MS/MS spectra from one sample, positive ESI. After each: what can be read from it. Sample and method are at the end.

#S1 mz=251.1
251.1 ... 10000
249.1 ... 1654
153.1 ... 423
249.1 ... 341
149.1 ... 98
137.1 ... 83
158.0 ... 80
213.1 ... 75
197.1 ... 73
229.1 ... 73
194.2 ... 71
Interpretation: Tentative composition C12H20NaO4+. A better scan would help confirm this. tR 2.9 min.

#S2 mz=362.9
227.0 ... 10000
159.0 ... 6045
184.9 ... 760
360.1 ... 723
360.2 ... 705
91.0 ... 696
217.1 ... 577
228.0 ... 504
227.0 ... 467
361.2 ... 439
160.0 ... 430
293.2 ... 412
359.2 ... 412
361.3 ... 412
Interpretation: Likely inorganic or metal-containing ion. Confidence 0.80. tR 11.4 min.

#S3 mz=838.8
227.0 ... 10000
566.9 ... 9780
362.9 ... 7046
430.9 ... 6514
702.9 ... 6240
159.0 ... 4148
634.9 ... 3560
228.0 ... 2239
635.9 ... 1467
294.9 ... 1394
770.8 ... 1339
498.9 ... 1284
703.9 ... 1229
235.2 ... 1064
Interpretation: Reads as salt cluster ion (C12H8O20F6Na11+). Confidence 0.92. tR 11.5 min.

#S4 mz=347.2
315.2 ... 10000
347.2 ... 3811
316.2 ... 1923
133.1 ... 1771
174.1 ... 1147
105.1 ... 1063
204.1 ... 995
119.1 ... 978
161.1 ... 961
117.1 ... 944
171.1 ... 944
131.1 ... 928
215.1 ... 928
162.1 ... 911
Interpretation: Tentatively Pironetin, CC=CCC(C)C(OC)C(C)C(O)CC1OC(=O)C=CC1CC (C19H32O4, [M+Na]+). Confidence 0.68. tR 4.6 min.
Possible structures for C19H32O4 [M+Na]+ (probability): 68% Pironetin, CC=CCC(C)C(OC)C(C)C(O)CC1OC(=O)C=CC1CC; 32% other

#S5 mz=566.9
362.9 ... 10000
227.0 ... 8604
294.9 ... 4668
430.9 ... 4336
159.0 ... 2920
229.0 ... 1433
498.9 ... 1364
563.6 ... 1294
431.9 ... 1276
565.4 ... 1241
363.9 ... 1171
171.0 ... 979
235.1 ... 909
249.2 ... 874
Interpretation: Likely inorganic or metal-containing ion. A better scan would help confirm this. Confidence 0.59. tR 11.0 min.

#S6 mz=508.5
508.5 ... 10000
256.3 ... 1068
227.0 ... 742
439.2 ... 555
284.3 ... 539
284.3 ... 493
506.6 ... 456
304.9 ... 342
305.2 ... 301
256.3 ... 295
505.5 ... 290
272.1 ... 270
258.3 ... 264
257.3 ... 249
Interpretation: Tentative composition C34H70NO+. A better scan would help confirm this. tR 11.7 min.

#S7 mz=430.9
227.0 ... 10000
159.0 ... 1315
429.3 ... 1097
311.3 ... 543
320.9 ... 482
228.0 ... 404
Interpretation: Likely inorganic or metal-containing ion. Confidence 0.80. tR 11.8 min.

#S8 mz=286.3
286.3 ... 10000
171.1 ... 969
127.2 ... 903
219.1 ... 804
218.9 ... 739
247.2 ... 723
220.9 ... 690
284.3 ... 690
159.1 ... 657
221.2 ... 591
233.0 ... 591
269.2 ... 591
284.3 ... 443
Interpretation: Tentative composition C18H40NO+. A better scan would help confirm this. tR 9.6 min.

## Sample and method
Sample origin: Cyanobacteria
Acquired on: maXis
Preparation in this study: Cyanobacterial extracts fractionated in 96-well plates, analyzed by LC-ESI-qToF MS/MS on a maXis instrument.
Method: LC-ESI-qToF MS/MS, maXis
Title: Cyanobacteria
